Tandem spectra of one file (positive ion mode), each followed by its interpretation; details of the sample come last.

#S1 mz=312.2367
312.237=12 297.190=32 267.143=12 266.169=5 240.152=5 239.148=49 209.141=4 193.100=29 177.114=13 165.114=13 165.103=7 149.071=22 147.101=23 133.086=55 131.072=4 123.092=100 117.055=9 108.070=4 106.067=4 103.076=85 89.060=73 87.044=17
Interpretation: Tentative composition C14H34NO6+. The call may need more than this one scan. (p = 0.61). Eluted at 2.3 min.
Fragment ions: 87.044 = C4H7O2+; 89.060 = C4H9O2+; 103.076 = C5H11O2+; 117.055 = C5H9O3+; 131.072 = C6H11O3+; 147.101 = C7H15O3+; 165.114 = C7H17O4+; 239.148 = C10H23O6+ loss of C4H11N; 312.237 = C14H34NO6+ (precursor)

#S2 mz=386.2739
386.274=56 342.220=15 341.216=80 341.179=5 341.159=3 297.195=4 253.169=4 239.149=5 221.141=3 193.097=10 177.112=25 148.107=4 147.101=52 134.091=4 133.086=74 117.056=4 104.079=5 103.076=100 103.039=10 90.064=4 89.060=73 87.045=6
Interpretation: Tentative composition C17H40NO8+. (p = 0.59). Eluted at 2.3 min.
Fragment ions: 87.045 = C4H7O2+; 89.060 = C4H9O2+; 103.039 = C4H7O3+; 103.076 = C5H11O2+; 147.101 = C7H15O3+; 177.112 = C8H17O4+; 239.149 = C10H23O6+; 341.216 = C15H33O8+ loss of C2H7N; 386.274 = C17H40NO8+ (precursor)

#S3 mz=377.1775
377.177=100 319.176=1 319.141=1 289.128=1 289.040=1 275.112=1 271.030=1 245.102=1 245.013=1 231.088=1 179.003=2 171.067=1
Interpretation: The ion is C15H30NaO9+. This ion alone may not settle the call. Eluted at 2.3 min.

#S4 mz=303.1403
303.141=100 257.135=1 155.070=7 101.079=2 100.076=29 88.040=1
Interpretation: The ion is C12H24NaO7+. This ion alone may not settle the call. Eluted at 2.3 min.

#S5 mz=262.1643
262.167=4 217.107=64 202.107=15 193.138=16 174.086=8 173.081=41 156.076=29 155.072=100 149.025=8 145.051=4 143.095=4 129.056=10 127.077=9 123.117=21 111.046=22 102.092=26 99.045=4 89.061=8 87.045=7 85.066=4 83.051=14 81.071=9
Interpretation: Likely formula C12H23NO5 ([M+H]+, ion C12H24NO5+). A better scan would help confirm this. (p = 0.80). Eluted at 2.3 min.
Fragment ions: 81.071 = C6H9+; 83.051 = C5H7O+; 87.045 = C4H7O2+; 89.061 = C4H9O2+; 102.092 = C5H12NO+; 111.046 = C6H7O2+; 123.117 = C9H15+; 127.077 = C7H11O2+; 129.056 = C6H9O3+; 173.081 = C8H13O4+ loss of C4H11NO; 202.107 = C9H16NO4+ loss of C3H8O; 217.107 = C10H17O5+ loss of C2H7N; 262.167 = C12H24NO5+ (precursor)

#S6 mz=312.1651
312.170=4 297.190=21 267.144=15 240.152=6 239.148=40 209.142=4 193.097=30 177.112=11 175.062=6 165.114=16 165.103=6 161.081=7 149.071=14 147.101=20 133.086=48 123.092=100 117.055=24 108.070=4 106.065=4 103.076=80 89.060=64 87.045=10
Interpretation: Tentative composition C12H26NO8+. This ion alone may not settle the call. (p = 0.65). Eluted at 2.3 min.
Fragment ions: 87.045 = C4H7O2+; 89.060 = C4H9O2+; 103.076 = C5H11O2+; 117.055 = C5H9O3+; 147.101 = C7H15O3+; 161.081 = C7H13O4+; 165.114 = C7H17O4+; 177.112 = C8H17O4+; 239.148 = C10H23O6+ loss of C2H3NO2; 267.144 = C11H23O7+ loss of CH3NO

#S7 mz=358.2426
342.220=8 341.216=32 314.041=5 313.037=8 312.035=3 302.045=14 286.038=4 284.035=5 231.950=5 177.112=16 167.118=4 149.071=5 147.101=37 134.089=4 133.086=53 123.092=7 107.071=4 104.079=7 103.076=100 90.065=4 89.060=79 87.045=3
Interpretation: [M+NH4]+ of C15H32O8; a weak lead is COCCOCCOCCOCCOCCOCCOCCO or something close to it. (p = 0.51). Eluted at 2.3 min.
Fragment ions: 89.060 = C4H9O2+; 103.076 = C5H11O2+; 147.101 = C7H15O3+; 177.112 = C8H17O4+; 341.216 = C15H33O8+ loss of NH3
Ranked candidates for C15H32O8 [M+NH4]+: COCCOCCOCCOCCOCCOCCOCCO: 0.31; none of these: 0.69

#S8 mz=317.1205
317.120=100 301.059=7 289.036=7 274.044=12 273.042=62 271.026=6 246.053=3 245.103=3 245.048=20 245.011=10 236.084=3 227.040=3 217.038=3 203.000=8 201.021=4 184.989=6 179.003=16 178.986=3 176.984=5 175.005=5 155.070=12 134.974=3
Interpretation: Tentative composition C12H22NaO8+. A better scan would help confirm this. Eluted at 2.3 min.

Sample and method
Organism: Homo sapiens
Mass spectrometer: Q Exactive
Study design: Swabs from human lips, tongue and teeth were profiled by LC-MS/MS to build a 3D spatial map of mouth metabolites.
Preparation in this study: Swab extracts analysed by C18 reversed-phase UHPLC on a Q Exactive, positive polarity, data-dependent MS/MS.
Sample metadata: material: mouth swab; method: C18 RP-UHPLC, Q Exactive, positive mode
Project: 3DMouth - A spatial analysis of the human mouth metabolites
